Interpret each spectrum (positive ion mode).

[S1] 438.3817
57.070  189 C4H9+, 69.070  79 C5H9+, 71.086  144 C5H11+, 81.070  115 C6H9+, 85.101  84 C6H13+, 89.060  999, 95.086  140 C7H11+, 102.111  45, 107.086  52 C8H11+, 109.101  73 C8H13+, 133.086  664, 134.089  45, 151.097  109 C6H15O4+, 177.113  83, 195.123  57 C8H19O5+, 239.149  694 C10H23O6+, 240.153  100, 348.744  50
C23H52NO6+; most likely C23H48O6 as [M+NH4]+. No structure assigned. Confidence 0.87. Retention 6.8 min.
Ranked candidates for C23H48O6 [M+NH4]+: 13% 2-[2-[2-[2-(2-tridecoxyethoxy)ethoxy]ethoxy]ethoxy]ethanol, CCCCCCCCCCCCCOCCOCCOCCOCCOCCO; 8% CCCCCCCCCCCC(C)OCCOCCOCCOCCOCCO (in silico); 3% CCCCCCCC(CCCCC)OCCOCCOCCOCCOCCO; 76% other

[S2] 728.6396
55.055  152 C4H7+, 57.070  864 C4H9+, 67.055  330 C5H7+, 69.070  333 C5H9+, 71.086  563 C5H11+, 81.070  659 C6H9+, 83.086  404 C6H11+, 85.101  334 C6H13+, 93.070  142 C7H9+, 95.086  999 C7H11+, 97.101  216 C7H13+, 109.101  489 C8H13+, 123.117  157 C9H15+, 155.143  158 C10H19O+, 257.211  140 C15H29O3+, 339.289  139, 411.348  215 C25H47O4+, 439.379  262 C27H51O4+
Tentative composition C43H86NO7+. Another ion of the same compound would help confirm this. Confidence 0.54. Retention 6.8 min.

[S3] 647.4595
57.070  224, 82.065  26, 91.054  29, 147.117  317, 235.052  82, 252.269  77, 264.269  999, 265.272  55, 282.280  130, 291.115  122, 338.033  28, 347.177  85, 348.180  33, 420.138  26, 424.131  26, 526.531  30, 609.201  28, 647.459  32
Ion formula C42H64O3P+; adduct and structure open. A better scan would help confirm this. Much of the strong signal is not assigned to this ion. Retention 6.8 min.

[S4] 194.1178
58.066  219 C3H8N+, 60.045  95 C2H6NO+, 89.060  222, 93.070  96 C7H9+, 107.049  27, 107.086  72 C8H11+ (loss of C3H5NO2), 109.101  33, 112.087  28, 133.086  52, 135.044  483 C8H7O2+ (loss of C3H9N), 135.117  896 C10H15+ (loss of CHNO2), 136.048  51, 136.120  125, 151.098  19, 152.144  57, 194.118  999 C11H16NO2+ (precursor)
Tentative composition C11H16NO2+. Confidence 0.80. Retention 6.8 min.
Ranked candidates: 30% (3-carboxyphenyl)methyl-trimethylazanium, C[N+](C)(C)Cc1cccc(C(=O)O)c1 as [M]+; 17% (4-carboxyphenyl)methyl-trimethylazanium, C[N+](C)(C)Cc1ccc(C(=O)O)cc1 as [M]+; 7% 1,3-Benzodioxolylbutanamine, CCC(N)Cc1ccc2c(c1)OCO2 as [M+H]+; 46% other

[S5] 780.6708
55.055  209 C4H7+, 57.070  543 C4H9+, 67.055  500 C5H7+, 69.070  410 C5H9+, 71.086  368 C5H11+, 79.054  163 C6H7+, 81.070  839 C6H9+, 83.086  408 C6H11+, 85.101  230 C6H13+, 93.070  207 C7H9+, 95.086  999 C7H11+, 97.101  210 C7H13+, 107.086  191 C8H11+, 109.101  433 C8H13+, 121.101  257 C9H13+, 123.117  191 C9H15+, 135.117  284 C10H15+, 146.982  317
C47H90NO7+; most likely C47H86O7 as [M+NH4]+. No structure assigned. Confidence 0.76. Retention 6.8 min.

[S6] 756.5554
57.070  494 C4H9+, 67.055  249 C5H7+, 69.070  190 C5H9+, 71.086  439 C5H11+, 81.070  427 C6H9+, 83.086  244 C6H11+, 85.101  297 C6H13+, 86.097  429 C5H12N+, 93.070  134 C7H9+, 95.086  698 C7H11+, 109.101  347 C8H13+, 121.101  164 C9H13+, 123.117  137 C9H15+, 146.982  999, 184.074  290 C5H15NO4P+, 253.071  179, 411.347  169 C25H47O4+, 467.409  123 C29H55O4+
Ion formula C42H79NO8P+; adduct and structure open. A better scan would help confirm this. Confidence 0.94. Retention 6.8 min.

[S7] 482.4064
73.065  59 C4H9O+, 89.060  999, 91.866  49, 107.144  45, 109.989  41, 117.962  51, 133.086  562, 134.089  47, 149.901  46, 165.129  43 C11H17O+, 177.112  127, 177.993  43, 189.231  40, 195.123  54 C8H19O5+, 283.176  417 C12H27O7+, 284.179  66, 301.724  47, 474.715  45
C25H56NO7+; most likely C25H52O7 as [M+NH4]+. No structure assigned. Confidence 0.86. Retention 6.8 min.
Ranked candidates for C25H52O7 [M+NH4]+: 27% CCCCCCCCCCCCCOCCOCCOCCOCCOCCOCCO; 8% CCCCCCCCCCCC(C)OCCOCCOCCOCCOCCOCCO (in silico); 65% other

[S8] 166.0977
56.050  36, 59.061  98 C2H7N2+, 81.045  35, 83.024  47 C3H3N2O+ (loss of C5H9N), 83.061  139 C4H7N2+ (loss of C4H5NO), 84.960  40, 97.076  33, 107.049  72 C7H7O+ (loss of CH5N3), 107.061  38, 109.076  54 C6H9N2+ (loss of C2H3NO), 122.071  54 C6H8N3+ (loss of C2H4O), 124.087  999 C6H10N3+ (loss of C2H2O), 125.071  106 C6H9N2O+ (loss of C2H3N), 125.082  216, 125.090  45, 148.087  70 C8H10N3+ (loss of H2O), 150.103  40, 166.098  272 C8H12N3O+ (precursor)
C8H12N3O+; most likely C8H11N3O as [M+H]+. No structure assigned. Confidence 0.89. Retention 6.9 min.
Ranked candidates for C8H11N3O [M+H]+: 9% N-(2,5-dimethylpyrimidin-4-yl)acetamide, CC(=O)Nc1nc(C)ncc1C (in silico); 4% CC(=O)Nc1cnc(C)nc1C (in silico); 4% CC(=O)Nc1nc(C)cnc1C (in silico); 83% other

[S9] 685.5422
57.070  910 C4H9+, 67.055  424 C5H7+, 69.070  255 C5H9+, 71.086  714 C5H11+, 81.070  678 C6H9+, 83.086  270 C6H11+, 85.101  587 C6H13+, 95.086  999 C7H11+, 96.089  154, 109.101  501 C8H13+, 123.117  130 C9H15+, 155.143  204 C10H19O+, 411.348  309 C25H47O4+, 412.352  237, 467.410  249 C29H55O4+, 468.413  157, 495.441  179 C31H59O4+, 496.445  149
C41H74NaO6+; most likely C41H74O6 as [M+Na]+. No structure assigned. Likely class: Glycerolipids. Confidence 0.80. Retention 7.0 min.

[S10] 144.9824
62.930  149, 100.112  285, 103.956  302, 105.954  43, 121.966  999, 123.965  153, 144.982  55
Reads as inorganic or metal-containing ion. Confidence 0.80. Retention 7.0 min.

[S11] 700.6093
57.070  757 C4H9+, 67.055  305 C5H7+, 69.070  336 C5H9+, 71.086  764 C5H11+, 81.070  604 C6H9+, 83.086  415 C6H11+, 85.101  474 C6H13+, 95.086  999 C7H11+, 97.101  261 C7H13+, 109.101  464 C8H13+, 257.212  309 C15H29O3+, 285.243  357 C17H33O3+, 313.275  427 C19H37O3+, 339.290  380 C21H39O3+, 439.378  172 C27H51O4+, 467.411  238 C29H55O4+, 495.442  480 C31H59O4+, 496.445  194
Tentative composition C41H82NO7+. Confidence 0.72. Retention 7.0 min.

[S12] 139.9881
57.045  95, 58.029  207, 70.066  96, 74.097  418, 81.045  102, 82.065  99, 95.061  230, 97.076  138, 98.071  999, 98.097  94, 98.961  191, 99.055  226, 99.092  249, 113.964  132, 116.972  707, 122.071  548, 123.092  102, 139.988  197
No annotation. Retention 7.0 min.

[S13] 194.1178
58.066  185 C3H8N+, 60.045  93 C2H6NO+, 89.060  188, 93.070  109 C7H9+, 107.086  85 C8H11+ (loss of C3H5NO2), 110.071  40, 111.092  51, 112.087  50, 113.082  40, 133.086  57, 135.044  477 C8H7O2+ (loss of C3H9N), 135.117  819 C10H15+ (loss of CHNO2), 136.048  49, 136.087  67, 136.120  115, 152.144  65, 153.114  62, 194.118  999 C11H16NO2+ (precursor)
Tentative composition C11H16NO2+. A better scan would help confirm this. Confidence 0.78. Retention 7.0 min.
Ranked candidates: 24% (3-carboxyphenyl)methyl-trimethylazanium, C[N+](C)(C)Cc1cccc(C(=O)O)c1 as [M]+; 13% (4-carboxyphenyl)methyl-trimethylazanium, C[N+](C)(C)Cc1ccc(C(=O)O)cc1 as [M]+; 5% 1,3-Benzodioxolylbutanamine, CCC(N)Cc1ccc2c(c1)OCO2 as [M+H]+; 58% other

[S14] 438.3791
57.070  149 C4H9+, 67.055  53 C5H7+, 71.086  111 C5H11+, 81.070  114 C6H9+, 83.086  51 C6H11+, 85.101  76 C6H13+, 89.060  999, 95.086  155 C7H11+, 97.101  37, 123.117  36, 133.086  465, 134.089  61, 151.097  37, 155.143  36, 177.112  90, 195.123  43 C8H19O5+, 239.149  570 C10H23O6+, 240.152  72
C23H52NO6+; most likely C23H48O6 as [M+NH4]+. No structure assigned. Confidence 0.87. Retention 7.0 min.
Ranked candidates for C23H48O6 [M+NH4]+: 13% 2-[2-[2-[2-(2-tridecoxyethoxy)ethoxy]ethoxy]ethoxy]ethanol, CCCCCCCCCCCCCOCCOCCOCCOCCOCCO; 8% CCCCCCCCCCCC(C)OCCOCCOCCOCCOCCO (in silico); 3% CCCCCCCC(CCCCC)OCCOCCOCCOCCOCCO; 76% other

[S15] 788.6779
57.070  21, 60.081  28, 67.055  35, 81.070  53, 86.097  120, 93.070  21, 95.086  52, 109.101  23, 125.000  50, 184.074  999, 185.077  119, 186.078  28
By mass alone: 95.086 C7H11+, 86.097 C5H12N+, 81.070 C6H9+. Retention 7.0 min.

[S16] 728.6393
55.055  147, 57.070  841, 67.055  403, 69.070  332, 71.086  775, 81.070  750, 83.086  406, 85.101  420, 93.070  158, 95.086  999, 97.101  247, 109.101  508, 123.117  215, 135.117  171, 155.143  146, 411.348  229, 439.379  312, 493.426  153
Tentative formulas, best first: C43H86NO7+, score 0.63. Under C43H86NO7+: fragments: 439.379 C27H51O4+, 411.348 C25H47O4+, 155.143 C10H19O+, 135.117 C10H15+, 123.117 C9H15+, 109.101 C8H13+, 97.101 C7H13+, 95.086 C7H11+, 93.070 C7H9+, 85.101 C6H13+, 83.086 C6H11+, 81.070 C6H9+, 71.086 C5H11+, 69.070 C5H9+, 67.055 C5H7+, 57.070 C4H9+, 55.055 C4H7+. Retention 7.0 min.

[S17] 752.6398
57.070  631 C4H9+, 67.055  500 C5H7+, 69.070  332 C5H9+, 71.086  527 C5H11+, 79.055  213 C6H7+, 81.070  832 C6H9+, 83.086  350 C6H11+, 85.101  276 C6H13+, 93.070  280 C7H9+, 95.086  999 C7H11+, 97.101  217 C7H13+, 109.101  549 C8H13+, 121.101  310 C9H13+, 135.117  262 C10H15+, 181.050  377 C9H9O4+, 253.071  508 C12H13O6+, 389.305  230 C25H41O3+, 439.379  347 C27H51O4+
Tentative composition C45H86NO7+. Retention 7.0 min.

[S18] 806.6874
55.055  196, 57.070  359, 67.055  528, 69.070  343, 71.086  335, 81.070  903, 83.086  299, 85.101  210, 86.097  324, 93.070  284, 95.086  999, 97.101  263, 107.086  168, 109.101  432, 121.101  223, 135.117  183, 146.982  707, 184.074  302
By mass alone: 135.117 C10H15+, 121.101 C9H13+, 109.101 C8H13+, 107.086 C8H11+, 97.101 C7H13+, 95.086 C7H11+, 93.070 C7H9+, 86.097 C5H12N+, 85.101 C6H13+, 83.086 C6H11+, 81.070 C6H9+, 71.086 C5H11+, 69.070 C5H9+, 67.055 C5H7+, 57.070 C4H9+, 55.055 C4H7+. Retention 7.0 min.

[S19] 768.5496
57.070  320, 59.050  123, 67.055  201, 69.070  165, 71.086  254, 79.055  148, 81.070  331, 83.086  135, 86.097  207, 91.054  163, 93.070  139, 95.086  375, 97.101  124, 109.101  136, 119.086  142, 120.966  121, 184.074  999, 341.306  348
By mass alone: 119.086 C9H11+, 109.101 C8H13+, 97.101 C7H13+, 95.086 C7H11+, 93.070 C7H9+, 91.054 C7H7+, 86.097 C5H12N+, 83.086 C6H11+, 81.070 C6H9+, 79.055 C6H7+, 71.086 C5H11+, 69.070 C5H9+, 67.055 C5H7+, 59.050 C3H7O+, 57.070 C4H9+. Commonly read as 91.054 (benzyl or tropylium), though other structures fit. Retention 7.0 min.

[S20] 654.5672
57.070  857 C4H9+, 67.055  468 C5H7+, 69.070  322 C5H9+, 71.086  769 C5H11+, 81.070  641 C6H9+, 83.086  330 C6H11+, 85.101  331 C6H13+, 93.070  245 C7H9+, 95.086  999 C7H11+, 97.101  216 C7H13+, 107.086  202 C8H11+, 109.101  559 C8H13+, 135.117  345 C10H15+, 355.285  273 C21H39O4+, 381.301  187 C23H41O4+, 409.332  245 C25H45O4+, 439.379  192 C27H51O4+, 467.411  221 C29H55O4+
Tentative composition C39H76NO6+. Retention 7.1 min.

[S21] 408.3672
57.070  94 C4H9+, 85.101  76 C6H13+, 89.060  999, 90.063  59, 95.086  80 C7H11+, 99.117  48 C7H15+, 107.070  103 C4H11O3+, 118.070  57, 123.080  53 C8H11O+, 133.086  437, 151.097  102 C6H15O4+, 177.113  102, 195.123  840 C8H19O5+, 196.127  77
Tentatively 2-[2-[2-(2-tetradecoxyethoxy)ethoxy]ethoxy]ethanol, CCCCCCCCCCCCCCOCCOCCOCCOCCO or a related isomer (C22H46O5, [M+NH4]+). Confidence 0.63. Retention 7.1 min.
Ranked candidates for C22H46O5 [M+NH4]+: 63% 2-[2-[2-(2-tetradecoxyethoxy)ethoxy]ethoxy]ethanol, CCCCCCCCCCCCCCOCCOCCOCCOCCO; 37% other

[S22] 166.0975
56.050  57 C3H6N+, 59.061  90 C2H7N2+, 70.065  46 C4H8N+ (loss of C4H4N2O), 83.024  113 C3H3N2O+ (loss of C5H9N), 83.061  162 C4H7N2+ (loss of C4H5NO), 97.076  50 C5H9N2+ (loss of C3H3NO), 98.071  39, 107.049  73 C7H7O+ (loss of CH5N3), 107.061  77 C6H7N2+ (loss of C2H5NO), 109.076  108 C6H9N2+ (loss of C2H3NO), 122.072  108 C6H8N3+ (loss of C2H4O), 124.051  44 C5H6N3O+ (loss of C3H6), 124.087  999 C6H10N3+ (loss of C2H2O), 125.082  552, 126.103  49, 148.087  96 C8H10N3+ (loss of H2O), 150.103  107, 166.098  271 C8H12N3O+ (precursor)
C8H12N3O+; most likely C8H11N3O as [M+H]+. No structure assigned. Confidence 0.87. Retention 7.1 min.
Ranked candidates for C8H11N3O [M+H]+: 9% N-(2,5-dimethylpyrimidin-4-yl)acetamide, CC(=O)Nc1nc(C)ncc1C (in silico); 4% CC(=O)Nc1cnc(C)nc1C (in silico); 4% CC(=O)Nc1nc(C)cnc1C (in silico); 83% other

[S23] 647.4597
55.055  27, 57.070  321 C4H9+, 82.065  43, 91.054  39, 119.086  32, 147.117  480 C11H15+, 148.120  35, 235.052  160 C12H12O3P+, 252.269  73, 264.269  999, 265.272  37, 282.280  87, 291.114  196 C16H20O3P+, 292.118  37, 295.304  30, 347.178  146 C20H28O3P+, 441.292  71, 647.461  39 C42H64O3P+ (precursor)
C42H64O3P+; most likely C42H63O3P as [M+H]+. No structure assigned. A better scan would help confirm this. Confidence 0.90. Retention 7.2 min.
Ranked candidates for C42H63O3P [M+H]+: 30% Irgafos 168, CC(C)(C)c1ccc(OP(Oc2ccc(C(C)(C)C)cc2C(C)(C)C)Oc2ccc(C(C)(C)C)cc2C(C)(C)C)c(C(C)(C)C)c1; 6% tris(3,5-ditert-butylphenyl) phosphite, CC(C)(C)c1cc(OP(Oc2cc(C(C)(C)C)cc(C(C)(C)C)c2)Oc2cc(C(C)(C)C)cc(C(C)(C)C)c2)cc(C(C)(C)C)c1; 64% other

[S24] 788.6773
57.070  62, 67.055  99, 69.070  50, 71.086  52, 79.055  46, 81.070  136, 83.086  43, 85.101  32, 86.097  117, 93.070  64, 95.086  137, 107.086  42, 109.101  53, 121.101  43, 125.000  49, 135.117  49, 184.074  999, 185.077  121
By mass alone: 109.101 C8H13+, 95.086 C7H11+, 93.070 C7H9+, 86.097 C5H12N+, 81.070 C6H9+, 71.086 C5H11+, 67.055 C5H7+, 57.070 C4H9+. Retention 7.2 min.

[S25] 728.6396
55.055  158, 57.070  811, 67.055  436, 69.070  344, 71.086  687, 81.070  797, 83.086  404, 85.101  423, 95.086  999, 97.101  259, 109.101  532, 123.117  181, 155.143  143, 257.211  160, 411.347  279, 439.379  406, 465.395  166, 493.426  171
Tentative formulas, best first: C43H86NO7+, score 0.78. Under C43H86NO7+: main product ions: 439.379 C27H51O4+, 411.347 C25H47O4+, 257.211 C15H29O3+, 155.143 C10H19O+, 123.117 C9H15+, 109.101 C8H13+, 97.101 C7H13+, 95.086 C7H11+, 85.101 C6H13+, 83.086 C6H11+, 81.070 C6H9+, 71.086 C5H11+, 69.070 C5H9+, 67.055 C5H7+, 57.070 C4H9+, 55.055 C4H7+. Retention 7.2 min.

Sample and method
Acquired on: Q Exactive
Sample: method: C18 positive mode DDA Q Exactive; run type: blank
Project: Maternal Infant Mouse Antibiotics
